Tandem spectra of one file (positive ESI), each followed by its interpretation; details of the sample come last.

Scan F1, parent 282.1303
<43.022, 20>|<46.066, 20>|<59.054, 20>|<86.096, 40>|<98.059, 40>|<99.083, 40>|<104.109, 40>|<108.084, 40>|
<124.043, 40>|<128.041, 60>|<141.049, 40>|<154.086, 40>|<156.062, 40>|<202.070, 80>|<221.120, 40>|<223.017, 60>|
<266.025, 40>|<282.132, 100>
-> Fragments with one fitting formula: 104.109 C5H14NO+, 99.083 C6H11O+, 86.096 C5H12N+, 46.066 C2H8N+. Observed at 369 s.

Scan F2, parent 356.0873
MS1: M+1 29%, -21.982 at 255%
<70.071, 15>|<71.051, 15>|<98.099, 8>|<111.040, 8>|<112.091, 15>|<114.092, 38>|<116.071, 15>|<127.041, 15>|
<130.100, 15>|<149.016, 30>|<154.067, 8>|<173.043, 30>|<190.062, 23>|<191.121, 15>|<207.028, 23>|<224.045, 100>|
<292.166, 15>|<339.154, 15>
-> Fragments with one fitting formula: 116.071 C5H10NO2+, 71.051 C4H7O+. Observed at 369 s.

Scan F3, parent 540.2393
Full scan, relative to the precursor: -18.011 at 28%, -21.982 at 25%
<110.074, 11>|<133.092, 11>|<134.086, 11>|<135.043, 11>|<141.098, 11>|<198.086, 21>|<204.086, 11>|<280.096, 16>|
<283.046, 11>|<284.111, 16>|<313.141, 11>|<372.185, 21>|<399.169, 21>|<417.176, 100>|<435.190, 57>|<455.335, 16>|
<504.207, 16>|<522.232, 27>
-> Neutral losses: H2O to 522.232. Observed at 370 s.

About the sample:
Species: Haliotis discus hannai
Mass spectrometer: ABI Sciex 5600 TripleTOF
Treatment: 31 °C acute heat for 3 hours
Acclimation: 30 °C for 62 days
Material: hepatopancreas
Method: positive ion mode, HILIC
Run details: heat exposure: group H exposure to 31°C for 3hours; chromatography: HILIC; Acquity UPLC BEH Amide (100 x 2.1mm, 1.7µm)
Data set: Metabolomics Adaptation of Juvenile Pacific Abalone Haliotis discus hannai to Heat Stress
